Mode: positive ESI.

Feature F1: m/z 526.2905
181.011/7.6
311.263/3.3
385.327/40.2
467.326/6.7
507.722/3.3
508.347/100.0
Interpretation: Ion formula C27H45NO7P+; adduct and structure open. A better scan would help confirm this. RT = 397 s

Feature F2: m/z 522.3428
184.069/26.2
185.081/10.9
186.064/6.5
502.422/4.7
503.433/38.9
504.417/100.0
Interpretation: Best ion formula, uncertain: C26H51NO7P+. What was isolated is the M+2 isotope of that ion. RT = 405 s

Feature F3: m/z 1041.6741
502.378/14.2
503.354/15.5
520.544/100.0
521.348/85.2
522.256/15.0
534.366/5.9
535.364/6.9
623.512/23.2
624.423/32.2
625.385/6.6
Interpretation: Best ion formula, uncertain: C52H101N2O14P2+. What was isolated is the M+2 isotope of that ion. RT = 406 s

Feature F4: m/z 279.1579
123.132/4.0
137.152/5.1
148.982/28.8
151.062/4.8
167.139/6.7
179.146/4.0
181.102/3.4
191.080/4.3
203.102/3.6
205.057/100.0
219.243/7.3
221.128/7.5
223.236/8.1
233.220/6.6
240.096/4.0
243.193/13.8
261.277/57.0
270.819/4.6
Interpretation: Ion formula C16H23O4+; adduct and structure open. A better scan would help confirm this. Much of the strong signal is not assigned to this ion. RT = 415 s

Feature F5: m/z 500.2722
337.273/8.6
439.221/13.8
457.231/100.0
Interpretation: Tentatively the lipid LPE 18:2 (C23H44NO7P, [M+Na]+). (p = 0.53). RT = 418 s.
Annotated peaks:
337.273 C21H37O3+
439.221 C21H37NaO6P+
457.231 C21H39NaO7P+

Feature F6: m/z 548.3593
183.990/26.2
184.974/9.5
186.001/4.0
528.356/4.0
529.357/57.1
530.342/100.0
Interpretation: Ion formula C28H53NO7P+; adduct and structure open. What was isolated is the M+2 isotope of that ion. RT = 430 s

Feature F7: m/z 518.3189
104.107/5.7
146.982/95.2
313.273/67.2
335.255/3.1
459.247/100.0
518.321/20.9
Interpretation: Tentatively the lipid LPC 16:0 (C24H50NO7P, [M+Na]+). (p = 0.64). RT = 433 s.
Annotated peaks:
104.107 C5H14NO+
146.982 C2H5NaO4P+
313.273 C19H37O3+
459.247 C21H41NaO7P+
518.321 C24H50NNaO7P+ (precursor)

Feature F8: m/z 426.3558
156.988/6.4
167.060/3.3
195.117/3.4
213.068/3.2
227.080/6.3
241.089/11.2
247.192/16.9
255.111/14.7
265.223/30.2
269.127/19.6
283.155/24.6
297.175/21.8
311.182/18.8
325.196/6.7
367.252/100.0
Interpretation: Ion formula C25H48NO4+; adduct and structure open. A better scan would help confirm this. RT = 438 s

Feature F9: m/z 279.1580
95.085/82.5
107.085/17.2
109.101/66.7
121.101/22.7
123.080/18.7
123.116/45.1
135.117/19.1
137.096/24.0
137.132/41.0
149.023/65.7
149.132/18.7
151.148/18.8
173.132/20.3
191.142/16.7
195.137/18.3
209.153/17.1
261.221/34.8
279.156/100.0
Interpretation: Likely formula C16H22O4 ([M+H]+, ion C16H23O4+). Class: Benzene and substituted derivatives. (p = 0.93). RT = 439 s.
Annotated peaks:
95.085 C7H11+
107.085 C8H11+
109.101 C8H13+
121.101 C9H13+
123.080 C8H11O+
123.116 C9H15+
135.117 C10H15+
137.096 C9H13O+
137.132 C10H17+
149.023 C8H5O3+
149.132 C11H17+
151.148 C11H19+
173.132 C13H17+
191.142 C13H19O+
195.137 C12H19O2+
209.153 C13H21O2+
279.156 C16H23O4+ (precursor)
Structure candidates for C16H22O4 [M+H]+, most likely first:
Dibutyl phthalate, CCCCOC(=O)c1ccccc1C(=O)OCCCC, p=0.30
Diisobutyl phthalate, CC(C)COC(=O)c1ccccc1C(=O)OCC(C)C, p=0.10
MEHP, CCCCC(CC)COC(=O)c1ccccc1C(=O)O, p=0.04
other, p=0.56

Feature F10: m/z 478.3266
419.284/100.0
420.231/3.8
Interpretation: Best ion formula, uncertain: C24H49NO6P+. RT = 443 s

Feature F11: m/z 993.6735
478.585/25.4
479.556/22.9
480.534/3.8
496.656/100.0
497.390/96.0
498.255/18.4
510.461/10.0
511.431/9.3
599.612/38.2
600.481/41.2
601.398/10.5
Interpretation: Ion formula C48H101N2O14P2+; adduct and structure open. What was isolated is the M+2 isotope of that ion. (p = 0.93). RT = 444 s

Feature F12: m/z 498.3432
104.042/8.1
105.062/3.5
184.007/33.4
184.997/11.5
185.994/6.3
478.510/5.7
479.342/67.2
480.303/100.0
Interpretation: Best ion formula, uncertain: C24H51NO7P+. What was isolated is the M+2 isotope of that ion. RT = 453 s

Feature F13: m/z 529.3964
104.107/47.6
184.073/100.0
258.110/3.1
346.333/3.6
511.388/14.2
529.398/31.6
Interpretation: Losses from the precursor: H2O to 511.388. Formula candidates: C32H53N2O4+ (89% of fragment height). If right, neutral C32H52N2O4, [M+H]+. If C32H53N2O4+: fragment formulas: 511.388 C32H51N2O3+, 104.107 C5H14NO+. RT = 454 s

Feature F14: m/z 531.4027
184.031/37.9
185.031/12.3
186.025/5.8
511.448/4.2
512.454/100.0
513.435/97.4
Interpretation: Best ion formula, uncertain: C33H55O5+. A better scan would help confirm this. Much of the strong signal is not assigned to this ion. RT = 456 s

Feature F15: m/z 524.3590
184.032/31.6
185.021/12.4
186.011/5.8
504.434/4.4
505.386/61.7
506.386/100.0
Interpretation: Ion formula C26H53NO7P+; adduct and structure open. What was isolated is the M+2 isotope of that ion. RT = 458 s

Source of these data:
Organism: Homo sapiens
Mass spectrometer: LTQ Velos ETD
This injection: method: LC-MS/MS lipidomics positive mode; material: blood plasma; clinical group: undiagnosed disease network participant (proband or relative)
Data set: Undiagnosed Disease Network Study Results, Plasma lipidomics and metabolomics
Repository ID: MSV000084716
